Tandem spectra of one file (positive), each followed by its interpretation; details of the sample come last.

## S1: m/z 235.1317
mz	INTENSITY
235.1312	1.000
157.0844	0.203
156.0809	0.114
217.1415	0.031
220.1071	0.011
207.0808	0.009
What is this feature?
Mass differences fit C6H6 to 157.0844. Small ions: 156.0809 C11H10N+. Formula: undetermined. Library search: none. Observed at 3.5 min.

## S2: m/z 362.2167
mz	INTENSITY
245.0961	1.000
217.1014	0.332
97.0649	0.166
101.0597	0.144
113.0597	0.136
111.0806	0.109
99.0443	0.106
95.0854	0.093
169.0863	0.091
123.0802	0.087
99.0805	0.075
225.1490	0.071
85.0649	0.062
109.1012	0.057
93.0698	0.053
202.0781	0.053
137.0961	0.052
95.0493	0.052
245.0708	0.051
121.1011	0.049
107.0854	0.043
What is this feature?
Composition C17H32NO7+; not identified further. This scan alone may not settle the call. Much of the strong signal is not assigned to this ion. Observed at 3.6 min.

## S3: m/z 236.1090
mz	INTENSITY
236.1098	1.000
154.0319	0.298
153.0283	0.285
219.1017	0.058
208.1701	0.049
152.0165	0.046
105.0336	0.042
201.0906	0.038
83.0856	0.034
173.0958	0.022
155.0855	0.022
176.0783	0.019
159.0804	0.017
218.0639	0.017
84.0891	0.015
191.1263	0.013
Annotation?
Small ions: 83.0856 C6H11+. Formula: undetermined. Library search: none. Observed at 3.5 min.

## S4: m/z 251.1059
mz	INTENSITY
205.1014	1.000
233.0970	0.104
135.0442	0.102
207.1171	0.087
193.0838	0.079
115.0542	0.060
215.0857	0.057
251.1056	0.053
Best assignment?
Best ion formula, uncertain: C9H19N2O4S+. Observed at 3.6 min.
Peak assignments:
  m/z 251.1056 C9H19N2O4S+ precursor
  m/z 215.0857 C9H15N2O2S+ (2 H2O lost)
  m/z 207.1171 C8H19N2O2S+ (CO2 lost)
  m/z 205.1014 C8H17N2O2S+ (CH2O2 lost)
  m/z 135.0442 C8H7O2+
  m/z 115.0542 C9H7+

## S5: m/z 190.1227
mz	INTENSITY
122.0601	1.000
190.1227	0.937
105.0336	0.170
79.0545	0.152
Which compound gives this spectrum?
[M+H]+ of C12H15NO; best candidate, uncertain: N-cyclopentylbenzamide, O=C(NC1CCCC1)c1ccccc1. Likely class: Benzene and substituted derivatives. Observed at 3.6 min.
Peak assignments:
  m/z 190.1227 C12H16NO+ precursor
  m/z 122.0601 C7H8NO+ (C5H8 lost)
  m/z 105.0336 C7H5O+ (C5H11N lost)
  m/z 79.0545 C6H7+
Ranked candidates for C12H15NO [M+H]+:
  N-cyclopentylbenzamide, O=C(NC1CCCC1)c1ccccc1 (66%)
  none of these (34%)

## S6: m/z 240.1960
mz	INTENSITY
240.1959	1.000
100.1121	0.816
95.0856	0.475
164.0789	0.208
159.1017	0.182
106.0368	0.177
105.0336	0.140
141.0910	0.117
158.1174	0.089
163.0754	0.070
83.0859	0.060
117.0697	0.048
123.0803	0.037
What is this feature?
Best ion formula, uncertain: C14H26NO2+. Observed at 3.7 min.
Peak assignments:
  m/z 240.1959 C14H26NO2+ precursor
  m/z 158.1174 C8H16NO2+ (C6H10 lost)
  m/z 141.0910 C8H13O2+ (C6H13N lost)
  m/z 117.0697 C9H9+
  m/z 105.0336 C7H5O+
  m/z 100.1121 C6H14N+
  m/z 95.0856 C7H11+
  m/z 83.0859 C6H11+

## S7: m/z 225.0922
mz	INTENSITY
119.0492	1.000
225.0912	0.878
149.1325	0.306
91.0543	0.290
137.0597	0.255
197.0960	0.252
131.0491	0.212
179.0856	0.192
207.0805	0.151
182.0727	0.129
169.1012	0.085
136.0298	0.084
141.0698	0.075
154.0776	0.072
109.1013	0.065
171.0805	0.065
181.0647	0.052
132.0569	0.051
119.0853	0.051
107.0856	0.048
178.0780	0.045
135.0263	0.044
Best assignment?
Ion C15H13O2+, likely [M+H]+ of C15H12O2; structure open. Observed at 3.6 min.
Peak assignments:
  m/z 225.0912 C15H13O2+ precursor
  m/z 207.0805 C15H11O+ (H2O lost)
  m/z 197.0960 C14H13O+ (CO lost)
  m/z 182.0727 C13H10O+•
  m/z 181.0647 C13H9O+ (C2H4O lost)
  m/z 179.0856 C14H11+ (CH2O2 lost)
  m/z 171.0805 C12H11O+ (C3H2O lost)
  m/z 169.1012 C13H13+ (C2O2 lost)
  m/z 141.0698 C11H9+ (C4H4O2 lost)
  m/z 137.0597 C8H9O2+ (C7H4 lost)
  m/z 131.0491 C9H7O+ (C6H6O lost)
  m/z 119.0492 C8H7O+
  m/z 91.0543 C7H7+

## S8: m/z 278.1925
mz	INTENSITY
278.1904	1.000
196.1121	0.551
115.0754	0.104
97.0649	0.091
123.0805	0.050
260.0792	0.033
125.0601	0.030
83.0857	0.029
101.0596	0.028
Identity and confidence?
Small ions: 83.0857 C6H11+. Formula: undetermined. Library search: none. Observed at 3.6 min.

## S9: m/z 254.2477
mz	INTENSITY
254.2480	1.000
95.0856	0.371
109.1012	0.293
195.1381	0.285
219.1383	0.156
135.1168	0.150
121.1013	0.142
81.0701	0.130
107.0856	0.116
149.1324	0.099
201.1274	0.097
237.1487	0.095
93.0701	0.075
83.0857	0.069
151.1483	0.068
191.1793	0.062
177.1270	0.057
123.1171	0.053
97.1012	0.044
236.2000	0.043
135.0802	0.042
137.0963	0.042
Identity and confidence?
Composition C16H32NO+; not identified further. This scan alone may not settle the call. Observed at 3.5 min.
Peak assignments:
  m/z 254.2480 C16H32NO+ precursor
  m/z 191.1793 C14H23+ (C2H9NO lost)
  m/z 151.1483 C11H19+
  m/z 137.0963 C9H13O+
  m/z 135.1168 C10H15+
  m/z 123.1171 C9H15+
  m/z 121.1013 C9H13+
  m/z 109.1012 C8H13+
  m/z 107.0856 C8H11+
  m/z 97.1012 C7H13+
  m/z 95.0856 C7H11+
  m/z 93.0701 C7H9+
  m/z 83.0857 C6H11+
  m/z 81.0701 C6H9+
Ranked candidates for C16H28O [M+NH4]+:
  3-methoxy-3,7,11-trimethyldodeca-1,6,10-triene, C=CC(C)(CCC=C(C)CCC=C(C)C)OC (16%)
  1-methoxy-3,7,11-trimethyldodeca-2,6,10-triene, COCC=C(C)CCC=C(C)CCC=C(C)C (4%)
  none of these (80%)

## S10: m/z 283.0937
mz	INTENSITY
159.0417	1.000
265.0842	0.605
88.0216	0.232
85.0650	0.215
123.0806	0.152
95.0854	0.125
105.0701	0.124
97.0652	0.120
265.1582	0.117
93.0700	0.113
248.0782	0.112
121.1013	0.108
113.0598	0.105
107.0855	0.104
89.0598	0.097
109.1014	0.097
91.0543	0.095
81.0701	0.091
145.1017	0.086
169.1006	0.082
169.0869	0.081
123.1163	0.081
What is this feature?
Best ion formula, uncertain: C15H16NaO4+. This ion alone may not settle the call. Observed at 3.7 min.
Peak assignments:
  m/z 265.0842 C15H14NaO3+ (H2O lost)
  m/z 169.1006 C13H13+
  m/z 169.0869 C9H13O3+
  m/z 159.0417 C8H8NaO2+
  m/z 145.1017 C11H13+
  m/z 121.1013 C9H13+
  m/z 113.0598 C6H9O2+
  m/z 109.1014 C8H13+
  m/z 107.0855 C8H11+
  m/z 105.0701 C8H9+
  m/z 97.0652 C6H9O+
  m/z 95.0854 C7H11+
  m/z 93.0700 C7H9+
  m/z 91.0543 C7H7+
  m/z 85.0650 C5H9O+
  m/z 81.0701 C6H9+

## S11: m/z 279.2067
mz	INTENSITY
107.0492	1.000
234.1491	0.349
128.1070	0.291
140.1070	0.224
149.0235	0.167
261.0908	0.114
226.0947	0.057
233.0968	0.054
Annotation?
Mass differences fit C2H7N to 234.1491. Formula candidates: C16H27N2O2+ (score 0.28, explains 76%). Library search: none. Observed at 3.7 min.

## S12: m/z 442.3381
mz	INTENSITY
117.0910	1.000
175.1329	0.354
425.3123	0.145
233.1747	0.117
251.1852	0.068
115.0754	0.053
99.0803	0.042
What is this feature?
[M+NH4]+ of C21H44O8, probably PPG (7), CC(O)COC(C)COC(C)COC(C)COC(C)COC(C)COC(C)CO. Likely class: Organooxygen compounds. Observed at 3.5 min.
Peak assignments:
  m/z 425.3123 C21H45O8+ (NH3 lost)
  m/z 251.1852 C12H27O5+
  m/z 233.1747 C12H25O4+
  m/z 175.1329 C9H19O3+
  m/z 117.0910 C6H13O2+
  m/z 115.0754 C6H11O2+
  m/z 99.0803 C6H11O+
Ranked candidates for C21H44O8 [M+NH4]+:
  PPG (7), CC(O)COC(C)COC(C)COC(C)COC(C)COC(C)COC(C)CO (76%)
  CC(O)COCC(C)OCC(C)OCC(C)OCC(C)OCC(C)OCC(C)O (4%)
  none of these (20%)

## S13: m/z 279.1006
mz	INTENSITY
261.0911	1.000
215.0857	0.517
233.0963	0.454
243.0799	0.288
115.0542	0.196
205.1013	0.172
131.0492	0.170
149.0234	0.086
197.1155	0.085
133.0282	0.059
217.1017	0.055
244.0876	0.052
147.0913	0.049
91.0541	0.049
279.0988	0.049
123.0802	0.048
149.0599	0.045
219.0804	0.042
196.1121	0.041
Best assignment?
Ion C18H15O3+, likely [M+H]+ of C18H14O3; structure open. Observed at 3.5 min.
Peak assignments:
  m/z 279.0988 C18H15O3+ precursor
  m/z 261.0911 C18H13O2+ (H2O lost)
  m/z 243.0799 C18H11O+ (2 H2O lost)
  m/z 233.0963 C17H13O+ (CH2O2 lost)
  m/z 219.0804 C16H11O+ (C2H4O2 lost)
  m/z 217.1017 C17H13+ (CH2O3 lost)
  m/z 215.0857 C17H11+ (CH2O2 + H2O lost)
  m/z 205.1013 C16H13+ (C2H2O3 lost)
  m/z 149.0599 C9H9O2+
  m/z 149.0234 C8H5O3+
  m/z 133.0282 C8H5O2+
  m/z 131.0492 C9H7O+
  m/z 115.0542 C9H7+
  m/z 91.0541 C7H7+

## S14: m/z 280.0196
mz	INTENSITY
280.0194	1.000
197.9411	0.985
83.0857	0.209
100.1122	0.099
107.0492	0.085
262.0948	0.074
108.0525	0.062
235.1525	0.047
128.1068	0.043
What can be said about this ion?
Formula candidates: C13H11ClNO2S+ (score 0.53, explains 45%). Top candidate: [M+H]+ of C13H10ClNO2S. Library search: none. Observed at 3.6 min.

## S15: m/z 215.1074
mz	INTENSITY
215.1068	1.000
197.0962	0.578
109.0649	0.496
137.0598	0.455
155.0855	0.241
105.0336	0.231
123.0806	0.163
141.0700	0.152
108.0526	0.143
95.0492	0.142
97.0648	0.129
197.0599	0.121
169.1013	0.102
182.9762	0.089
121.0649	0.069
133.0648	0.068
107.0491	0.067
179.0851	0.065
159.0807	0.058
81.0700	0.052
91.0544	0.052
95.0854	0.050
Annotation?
Ion C14H15O2+, likely [M+H]+ of C14H14O2; structure open. Observed at 3.7 min.
Peak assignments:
  m/z 215.1068 C14H15O2+ precursor
  m/z 197.0962 C14H13O+ (H2O lost)
  m/z 179.0851 C14H11+ (2 H2O lost)
  m/z 169.1013 C13H13+ (CH2O2 lost)
  m/z 159.0807 C11H11O+ (C3H4O lost)
  m/z 155.0855 C12H11+ (C2H4O2 lost)
  m/z 141.0700 C11H9+ (C3H6O2 lost)
  m/z 137.0598 C8H9O2+ (C6H6 lost)
  m/z 133.0648 C9H9O+ (C5H6O lost)
  m/z 121.0649 C8H9O+ (C6H6O lost)
  m/z 109.0649 C7H9O+
  m/z 107.0491 C7H7O+
  m/z 105.0336 C7H5O+
  m/z 97.0648 C6H9O+
  m/z 95.0854 C7H11+
  m/z 95.0492 C6H7O+
  m/z 91.0544 C7H7+
  m/z 81.0700 C6H9+

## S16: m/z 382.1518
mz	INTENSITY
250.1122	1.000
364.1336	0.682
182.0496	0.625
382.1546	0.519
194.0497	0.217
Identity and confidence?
Best ion formula, uncertain: C16H24N5O4S+. Observed at 3.7 min.
Peak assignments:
  m/z 382.1546 C16H24N5O4S+ precursor
  m/z 250.1122 C11H16N5S+
  m/z 194.0497 C7H8N5S+
  m/z 182.0496 C6H8N5S+
Ranked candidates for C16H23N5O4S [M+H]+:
  CSc1nc(NCC=C(C)C)c2ncn(C3OC(CO)C(O)C3O)c2n1 (24%)
  C=C(C)CCNc1nc(SC)nc2c1ncn2C1OC(CO)C(O)C1O (14%)
  CSc1nc(NC=CC(C)C)c2ncn(C3OC(CO)C(O)C3O)c2n1 (3%)
  none of these (59%)

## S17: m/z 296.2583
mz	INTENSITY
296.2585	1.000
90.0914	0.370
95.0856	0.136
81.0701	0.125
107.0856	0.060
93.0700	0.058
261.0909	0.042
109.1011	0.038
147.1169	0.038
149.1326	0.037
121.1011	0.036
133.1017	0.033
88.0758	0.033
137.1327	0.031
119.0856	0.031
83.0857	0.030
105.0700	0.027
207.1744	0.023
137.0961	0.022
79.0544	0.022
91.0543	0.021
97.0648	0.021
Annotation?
Ion C18H34NO2+, likely [M+H]+ of C18H33NO2; structure open. Observed at 3.5 min.
Peak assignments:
  m/z 296.2585 C18H34NO2+ precursor
  m/z 207.1744 C14H23O+ (C4H11NO lost)
  m/z 149.1326 C11H17+
  m/z 147.1169 C11H15+
  m/z 137.1327 C10H17+
  m/z 137.0961 C9H13O+
  m/z 133.1017 C10H13+
  m/z 121.1011 C9H13+
  m/z 119.0856 C9H11+
  m/z 109.1011 C8H13+
  m/z 107.0856 C8H11+
  m/z 105.0700 C8H9+
  m/z 97.0648 C6H9O+
  m/z 95.0856 C7H11+
  m/z 93.0700 C7H9+
  m/z 91.0543 C7H7+
  m/z 90.0914 C4H12NO+
  m/z 88.0758 C4H10NO+
  m/z 83.0857 C6H11+
  m/z 81.0701 C6H9+
  m/z 79.0544 C6H7+

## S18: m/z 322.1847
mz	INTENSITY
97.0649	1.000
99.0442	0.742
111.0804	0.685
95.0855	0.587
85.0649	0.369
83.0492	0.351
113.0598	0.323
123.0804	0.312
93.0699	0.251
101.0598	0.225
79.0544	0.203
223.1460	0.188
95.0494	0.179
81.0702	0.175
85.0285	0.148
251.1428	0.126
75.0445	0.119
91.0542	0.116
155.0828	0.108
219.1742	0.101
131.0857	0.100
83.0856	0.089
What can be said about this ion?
Ion C14H28NO7+, likely [M+NH4]+ of C14H24O7; structure open. Observed at 3.6 min.
Peak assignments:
  m/z 131.0857 C10H11+
  m/z 113.0598 C6H9O2+
  m/z 111.0804 C7H11O+
  m/z 101.0598 C5H9O2+
  m/z 99.0442 C5H7O2+
  m/z 97.0649 C6H9O+
  m/z 95.0855 C7H11+
  m/z 95.0494 C6H7O+
  m/z 93.0699 C7H9+
  m/z 91.0542 C7H7+
  m/z 85.0649 C5H9O+
  m/z 85.0285 C4H5O2+
  m/z 83.0856 C6H11+
  m/z 83.0492 C5H7O+
  m/z 81.0702 C6H9+
  m/z 79.0544 C6H7+
  m/z 75.0445 C3H7O2+

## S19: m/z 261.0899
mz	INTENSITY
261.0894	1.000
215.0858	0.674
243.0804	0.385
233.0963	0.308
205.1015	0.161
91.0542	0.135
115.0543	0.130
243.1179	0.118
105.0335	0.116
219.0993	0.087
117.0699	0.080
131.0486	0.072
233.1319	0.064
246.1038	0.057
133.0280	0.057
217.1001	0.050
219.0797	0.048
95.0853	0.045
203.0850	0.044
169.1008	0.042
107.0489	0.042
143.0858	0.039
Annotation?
Mass differences fit H2O to 243.0804, CO to 233.0963, CH2O2 to 215.0858. Formula candidates: C18H13O2+ (score 0.83, explains 80%); C10H17N2O4S+ (score 0.16, explains 80%). If C18H13O2+: assigned ions: 243.0804 C18H11O+, 233.0963 C17H13O+, 219.0797 C16H11O+, 215.0858 C17H11+, 205.1015 C16H13+, 203.0850 C16H11+, 133.0280 C8H5O2+, 131.0486 C9H7O+, 115.0543 C9H7+, 107.0489 C7H7O+, 105.0335 C7H5O+, 91.0542 C7H7+. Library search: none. Observed at 3.5 min.

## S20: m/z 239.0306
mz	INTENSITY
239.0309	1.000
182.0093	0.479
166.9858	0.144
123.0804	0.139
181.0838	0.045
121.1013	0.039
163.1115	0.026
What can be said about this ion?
Formula candidates: C10H11N2OS2+ (score 0.75, explains 68%); C9H7N2O6+ (score 0.13, explains 33%). Top candidate: [M+H]+ of C10H10N2OS2. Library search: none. Observed at 3.5 min.

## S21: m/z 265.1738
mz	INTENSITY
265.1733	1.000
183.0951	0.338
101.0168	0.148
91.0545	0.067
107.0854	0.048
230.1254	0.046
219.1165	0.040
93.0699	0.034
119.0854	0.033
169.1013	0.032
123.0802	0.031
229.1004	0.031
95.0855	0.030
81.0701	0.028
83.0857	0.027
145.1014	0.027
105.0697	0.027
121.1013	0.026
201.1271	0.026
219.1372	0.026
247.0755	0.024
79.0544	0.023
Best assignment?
Small ions: 145.1014 C11H13+, 121.1013 C9H13+, 119.0854 C9H11+, 107.0854 C8H11+, 105.0697 C8H9+, 95.0855 C7H11+, 93.0699 C7H9+, 91.0545 C7H7+, 83.0857 C6H11+, 81.0701 C6H9+, 79.0544 C6H7+. Commonly read as 91.0545 (benzyl or tropylium), though other structures fit. Formula candidates: C15H25N2S+ (score 0.16, explains 66%). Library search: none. Observed at 3.5 min.

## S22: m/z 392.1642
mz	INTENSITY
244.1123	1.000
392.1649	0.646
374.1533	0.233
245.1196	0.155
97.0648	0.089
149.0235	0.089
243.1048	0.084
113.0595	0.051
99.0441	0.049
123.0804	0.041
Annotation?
Ion C27H22NO2+, likely [M+H]+ of C27H21NO2; structure open. Observed at 3.7 min.
Peak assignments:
  m/z 392.1649 C27H22NO2+ precursor
  m/z 374.1533 C27H20NO+ (H2O lost)
  m/z 245.1196 C18H15N+•
  m/z 244.1123 C18H14N+
  m/z 113.0595 C6H9O2+
  m/z 99.0441 C5H7O2+
  m/z 97.0648 C6H9O+

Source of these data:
Organism: Marinobacter
MS platform: Q Exactive
Preparation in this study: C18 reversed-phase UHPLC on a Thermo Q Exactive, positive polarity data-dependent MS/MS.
Sample metadata: treatment: iron 3 mM
Title: Bacterial inhibitory zone exp 20190118
